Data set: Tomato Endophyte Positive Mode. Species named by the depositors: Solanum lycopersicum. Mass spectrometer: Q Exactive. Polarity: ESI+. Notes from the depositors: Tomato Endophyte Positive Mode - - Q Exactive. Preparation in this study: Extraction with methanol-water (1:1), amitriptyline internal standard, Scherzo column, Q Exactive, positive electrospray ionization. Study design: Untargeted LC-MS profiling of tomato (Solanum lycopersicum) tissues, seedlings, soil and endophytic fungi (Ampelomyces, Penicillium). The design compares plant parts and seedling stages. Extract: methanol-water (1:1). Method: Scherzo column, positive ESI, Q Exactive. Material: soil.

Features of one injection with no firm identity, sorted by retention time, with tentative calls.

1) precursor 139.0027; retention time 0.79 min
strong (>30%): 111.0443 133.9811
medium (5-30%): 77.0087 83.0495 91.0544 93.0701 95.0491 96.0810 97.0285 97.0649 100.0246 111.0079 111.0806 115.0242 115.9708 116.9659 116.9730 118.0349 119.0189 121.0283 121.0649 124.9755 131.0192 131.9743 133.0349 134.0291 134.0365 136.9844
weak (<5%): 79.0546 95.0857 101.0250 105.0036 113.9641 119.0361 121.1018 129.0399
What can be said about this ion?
Best ion formula, uncertain: C6H3O4+. Some main peaks are unassigned, so the spectrum may be mixed.

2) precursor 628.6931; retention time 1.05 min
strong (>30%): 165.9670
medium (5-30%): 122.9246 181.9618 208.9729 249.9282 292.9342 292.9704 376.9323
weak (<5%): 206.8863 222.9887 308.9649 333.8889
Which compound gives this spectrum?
Reads as inorganic or metal-containing ion. Estimated probability 0.80.

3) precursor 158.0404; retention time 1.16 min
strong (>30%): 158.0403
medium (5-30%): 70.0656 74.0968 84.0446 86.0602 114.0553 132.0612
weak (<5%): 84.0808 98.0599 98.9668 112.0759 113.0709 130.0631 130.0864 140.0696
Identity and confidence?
Small ions: 84.0446 C4H6NO+, 70.0656 C4H8N+. Formula: undetermined. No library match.

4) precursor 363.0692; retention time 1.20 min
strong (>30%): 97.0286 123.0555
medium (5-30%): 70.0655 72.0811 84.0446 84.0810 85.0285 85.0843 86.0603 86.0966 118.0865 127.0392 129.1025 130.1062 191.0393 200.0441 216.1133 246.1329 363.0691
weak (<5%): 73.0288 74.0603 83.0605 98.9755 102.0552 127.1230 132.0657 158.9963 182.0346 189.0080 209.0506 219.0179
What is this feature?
Small ions: 129.1025 C6H13N2O+, 127.0392 C6H7O3+, 123.0555 C6H7N2O+, 118.0865 C5H12NO2+, 97.0286 C5H5O2+, 86.0966 C5H12N+, 86.0603 C4H8NO+, 85.0285 C4H5O2+, 84.0810 C5H10N+, 84.0446 C4H6NO+, 72.0811 C4H10N+, 70.0655 C4H8N+. Formula: undetermined. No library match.

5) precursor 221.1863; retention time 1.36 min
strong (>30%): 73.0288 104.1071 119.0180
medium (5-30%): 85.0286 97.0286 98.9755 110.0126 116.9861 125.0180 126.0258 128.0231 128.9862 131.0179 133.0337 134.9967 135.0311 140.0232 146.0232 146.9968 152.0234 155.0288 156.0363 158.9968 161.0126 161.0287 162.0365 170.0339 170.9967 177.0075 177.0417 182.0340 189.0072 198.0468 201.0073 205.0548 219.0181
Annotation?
Small ions: 104.1071 C5H14NO+. Formula: undetermined. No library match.

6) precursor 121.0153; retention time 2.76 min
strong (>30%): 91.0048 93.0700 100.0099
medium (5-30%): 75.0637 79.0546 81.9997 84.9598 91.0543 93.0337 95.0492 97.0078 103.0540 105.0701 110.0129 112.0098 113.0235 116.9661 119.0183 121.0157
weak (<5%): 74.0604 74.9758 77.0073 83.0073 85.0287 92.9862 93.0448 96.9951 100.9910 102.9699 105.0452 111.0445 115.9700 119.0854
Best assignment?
Neutral losses: CH2O to 91.0048. Formula: undetermined. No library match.

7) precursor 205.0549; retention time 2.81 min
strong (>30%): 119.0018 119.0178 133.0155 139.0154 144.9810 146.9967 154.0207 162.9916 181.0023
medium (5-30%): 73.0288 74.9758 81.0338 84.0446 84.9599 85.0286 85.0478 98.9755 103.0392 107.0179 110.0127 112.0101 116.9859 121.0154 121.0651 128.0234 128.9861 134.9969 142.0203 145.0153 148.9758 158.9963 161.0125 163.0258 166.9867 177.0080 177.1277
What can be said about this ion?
Small ions: 103.0392 C4H7O3+, 85.0286 C4H5O2+, 81.0338 C5H5O+, 73.0288 C3H5O2+. Formula: undetermined. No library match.

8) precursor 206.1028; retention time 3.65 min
strong (>30%): 70.0655 [C4H8N+] 71.0495 [C4H7O+] 74.0240 [C2H4NO2+] 90.0551 [C3H8NO2+] 114.0915 [C6H12NO+ (C2H4O4 lost)] 117.0369 128.0707 [C6H10NO2+ (C2H6O3 lost)] 142.0864 [C7H12NO2+ (CH2O2 + H2O lost)] 160.0970 [C7H14NO3+ (CH2O2 lost)] 170.0814 [C8H12NO3+ (2 H2O lost)] 188.0919 [C8H14NO4+ (H2O lost)] 206.1030 [precursor]
medium (5-30%): 72.0447 [C3H6NO+] 73.0288 [C3H5O2+] 81.0335 [C5H5O+] 85.0650 [C5H9O+] 87.0805 [C5H11O+] 89.0599 [C4H9O2+] 96.0808 [C6H10N+] 99.0441 [C5H7O2+] 100.0395 [C4H6NO2+] 110.0600 [C6H8NO+ (C2H8O4 lost)] 116.0344 [C4H6NO3+ (C4H10O2 lost)] 122.0270 124.0758 [C7H10NO+ (CH6O4 lost)] 136.0618 146.0818 [C6H12NO3+ (C2H4O2 lost)] 160.0753 173.0223 174.0774 178.0864 183.0067
weak (<5%): 70.0291 98.0238 [C4H4NO2+] 125.0596 160.0606
Which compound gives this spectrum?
Ion C8H16NO5+, likely [M+H]+ of C8H15NO5; structure open. Estimated probability 0.99.
Chance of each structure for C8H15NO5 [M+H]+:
3-[(2,3-dihydroxy-3-methylbutanoyl)amino]propanoic acid, CC(C)(O)C(O)C(=O)NCCC(=O)O (0.08)
2-[(2,3-dihydroxy-3-methylbutanoyl)amino]propanoic acid, CC(NC(=O)C(O)C(C)(C)O)C(=O)O (0.03)
none of these (0.89)
